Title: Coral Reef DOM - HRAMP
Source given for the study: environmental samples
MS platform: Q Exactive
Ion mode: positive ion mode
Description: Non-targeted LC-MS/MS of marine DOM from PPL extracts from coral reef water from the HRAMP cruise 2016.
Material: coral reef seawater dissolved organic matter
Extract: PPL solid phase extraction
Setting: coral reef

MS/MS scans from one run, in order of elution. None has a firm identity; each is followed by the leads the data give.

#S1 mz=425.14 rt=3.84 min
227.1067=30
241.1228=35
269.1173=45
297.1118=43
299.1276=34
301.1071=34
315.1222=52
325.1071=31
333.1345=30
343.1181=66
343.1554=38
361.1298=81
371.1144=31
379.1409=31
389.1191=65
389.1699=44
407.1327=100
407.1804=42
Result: Reads as calcium adduct ion (CaC15H31NO8S+). A better scan would help confirm this.

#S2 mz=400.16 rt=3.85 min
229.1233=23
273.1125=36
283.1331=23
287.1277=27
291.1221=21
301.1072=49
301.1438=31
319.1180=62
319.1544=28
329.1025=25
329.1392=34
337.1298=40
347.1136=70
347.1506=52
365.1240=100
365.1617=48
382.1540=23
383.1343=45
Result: No confident match or formula.

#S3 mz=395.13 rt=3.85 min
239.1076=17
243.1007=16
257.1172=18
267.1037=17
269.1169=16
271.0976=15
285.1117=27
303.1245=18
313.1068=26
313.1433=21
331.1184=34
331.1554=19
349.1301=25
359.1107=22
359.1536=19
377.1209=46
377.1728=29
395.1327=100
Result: No confident match or formula.

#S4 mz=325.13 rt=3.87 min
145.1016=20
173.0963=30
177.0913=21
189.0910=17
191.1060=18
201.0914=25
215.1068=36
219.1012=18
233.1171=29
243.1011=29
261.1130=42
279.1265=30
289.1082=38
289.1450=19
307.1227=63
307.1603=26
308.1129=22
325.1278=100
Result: By mass alone: 145.1016 C11H13+.

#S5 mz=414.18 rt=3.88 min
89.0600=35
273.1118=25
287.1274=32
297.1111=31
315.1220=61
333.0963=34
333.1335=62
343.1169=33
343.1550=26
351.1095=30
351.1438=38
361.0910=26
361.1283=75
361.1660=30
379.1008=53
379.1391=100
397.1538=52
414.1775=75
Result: Reads as metal adduct ion.

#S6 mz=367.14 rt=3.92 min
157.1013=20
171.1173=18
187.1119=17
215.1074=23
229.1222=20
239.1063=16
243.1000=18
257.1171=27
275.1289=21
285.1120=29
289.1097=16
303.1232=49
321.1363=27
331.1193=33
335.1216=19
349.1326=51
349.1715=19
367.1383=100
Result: By mass alone: 171.1173 C13H15+, 157.1013 C12H13+.

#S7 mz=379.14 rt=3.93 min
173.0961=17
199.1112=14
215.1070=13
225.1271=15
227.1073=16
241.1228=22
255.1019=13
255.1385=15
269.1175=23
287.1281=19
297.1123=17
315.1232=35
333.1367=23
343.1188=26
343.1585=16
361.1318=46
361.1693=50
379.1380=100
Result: Unassigned.

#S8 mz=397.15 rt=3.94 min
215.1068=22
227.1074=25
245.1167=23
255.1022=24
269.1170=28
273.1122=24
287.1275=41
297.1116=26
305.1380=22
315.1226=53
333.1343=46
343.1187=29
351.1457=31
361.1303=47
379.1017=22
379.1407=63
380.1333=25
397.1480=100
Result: Not annotated.

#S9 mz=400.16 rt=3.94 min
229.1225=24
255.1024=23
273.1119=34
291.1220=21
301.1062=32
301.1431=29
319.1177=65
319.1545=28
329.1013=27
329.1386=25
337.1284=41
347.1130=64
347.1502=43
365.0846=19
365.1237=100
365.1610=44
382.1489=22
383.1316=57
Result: No confident match or formula.

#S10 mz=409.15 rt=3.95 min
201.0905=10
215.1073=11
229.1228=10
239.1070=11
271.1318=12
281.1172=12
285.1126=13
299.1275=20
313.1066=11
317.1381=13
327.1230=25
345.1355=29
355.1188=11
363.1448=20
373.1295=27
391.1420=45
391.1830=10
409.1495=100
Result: No confident match or formula.

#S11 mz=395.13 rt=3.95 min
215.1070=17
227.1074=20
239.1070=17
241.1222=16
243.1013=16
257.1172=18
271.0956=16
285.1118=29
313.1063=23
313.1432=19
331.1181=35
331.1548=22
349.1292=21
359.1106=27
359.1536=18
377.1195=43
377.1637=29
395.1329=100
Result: Unknown.

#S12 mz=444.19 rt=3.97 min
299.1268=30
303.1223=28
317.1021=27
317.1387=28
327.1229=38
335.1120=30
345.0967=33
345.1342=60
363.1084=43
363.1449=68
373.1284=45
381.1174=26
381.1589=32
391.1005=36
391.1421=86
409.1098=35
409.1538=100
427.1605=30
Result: Unknown.

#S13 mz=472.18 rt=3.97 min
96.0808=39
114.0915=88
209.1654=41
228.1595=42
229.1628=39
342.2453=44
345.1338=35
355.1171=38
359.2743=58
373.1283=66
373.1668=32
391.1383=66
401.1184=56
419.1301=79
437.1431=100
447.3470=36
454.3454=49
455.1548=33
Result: By mass alone: 114.0915 C6H12NO+, 96.0808 C6H10N+.

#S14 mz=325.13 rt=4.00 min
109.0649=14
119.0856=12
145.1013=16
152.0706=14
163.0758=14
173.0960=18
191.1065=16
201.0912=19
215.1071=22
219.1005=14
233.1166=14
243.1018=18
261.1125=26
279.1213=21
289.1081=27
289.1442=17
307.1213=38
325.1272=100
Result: By mass alone: 152.0706 C8H10NO2+, 145.1013 C11H13+, 119.0856 C9H11+, 109.0649 C7H9O+.

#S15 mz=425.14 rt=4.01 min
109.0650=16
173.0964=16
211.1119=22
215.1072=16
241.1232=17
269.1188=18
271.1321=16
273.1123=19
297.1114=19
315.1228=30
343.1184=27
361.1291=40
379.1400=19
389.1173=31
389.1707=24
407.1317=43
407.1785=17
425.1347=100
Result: Reads as calcium adduct ion (CaC15H31NO8S+).

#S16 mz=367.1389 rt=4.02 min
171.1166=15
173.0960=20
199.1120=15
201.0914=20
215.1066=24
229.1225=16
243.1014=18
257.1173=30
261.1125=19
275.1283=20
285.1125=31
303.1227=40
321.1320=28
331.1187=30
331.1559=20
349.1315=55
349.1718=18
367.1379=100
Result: By mass alone: 171.1166 C13H15+.

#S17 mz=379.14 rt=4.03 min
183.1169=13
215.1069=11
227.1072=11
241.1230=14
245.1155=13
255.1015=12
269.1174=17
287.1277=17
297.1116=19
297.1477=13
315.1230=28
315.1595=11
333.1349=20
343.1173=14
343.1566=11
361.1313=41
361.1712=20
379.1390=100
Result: No confident match or formula.

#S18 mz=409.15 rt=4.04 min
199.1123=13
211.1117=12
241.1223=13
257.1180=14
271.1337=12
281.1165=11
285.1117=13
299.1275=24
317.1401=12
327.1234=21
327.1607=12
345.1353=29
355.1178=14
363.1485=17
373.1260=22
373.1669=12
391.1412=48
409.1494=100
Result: No confident match or formula.

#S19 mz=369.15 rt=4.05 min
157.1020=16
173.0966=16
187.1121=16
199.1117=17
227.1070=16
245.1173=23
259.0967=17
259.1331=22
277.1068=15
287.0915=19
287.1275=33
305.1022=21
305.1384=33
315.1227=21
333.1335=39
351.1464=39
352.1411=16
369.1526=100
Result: Reads as calcium adduct ion (CaC13H31NO6S+).

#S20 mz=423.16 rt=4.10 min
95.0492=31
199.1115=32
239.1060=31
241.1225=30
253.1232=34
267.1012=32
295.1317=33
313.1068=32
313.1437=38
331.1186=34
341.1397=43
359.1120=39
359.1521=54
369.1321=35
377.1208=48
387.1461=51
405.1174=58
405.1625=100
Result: Reads as metal adduct ion.

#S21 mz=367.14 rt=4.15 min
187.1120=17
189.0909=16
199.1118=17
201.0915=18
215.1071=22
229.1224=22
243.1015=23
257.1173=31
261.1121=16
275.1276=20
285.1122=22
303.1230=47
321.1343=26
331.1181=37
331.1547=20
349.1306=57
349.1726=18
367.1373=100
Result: Not annotated.

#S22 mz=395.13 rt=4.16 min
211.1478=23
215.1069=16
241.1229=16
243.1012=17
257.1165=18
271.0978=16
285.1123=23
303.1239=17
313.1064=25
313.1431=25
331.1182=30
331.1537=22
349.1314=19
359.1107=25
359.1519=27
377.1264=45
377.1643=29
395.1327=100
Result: Unknown.

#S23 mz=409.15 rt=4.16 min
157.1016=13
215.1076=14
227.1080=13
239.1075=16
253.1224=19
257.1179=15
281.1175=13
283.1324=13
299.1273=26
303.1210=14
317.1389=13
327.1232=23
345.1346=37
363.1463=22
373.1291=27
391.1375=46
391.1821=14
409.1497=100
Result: By mass alone: 157.1016 C12H13+.

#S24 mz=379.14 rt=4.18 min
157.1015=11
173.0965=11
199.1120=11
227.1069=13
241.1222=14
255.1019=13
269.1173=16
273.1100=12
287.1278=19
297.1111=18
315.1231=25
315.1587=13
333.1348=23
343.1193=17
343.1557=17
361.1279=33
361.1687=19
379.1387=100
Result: By mass alone: 157.1015 C12H13+.

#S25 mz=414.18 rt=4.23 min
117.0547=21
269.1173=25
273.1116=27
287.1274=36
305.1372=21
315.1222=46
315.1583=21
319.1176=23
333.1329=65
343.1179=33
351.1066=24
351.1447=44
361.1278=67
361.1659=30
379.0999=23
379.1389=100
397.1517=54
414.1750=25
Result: Reads as metal adduct ion.
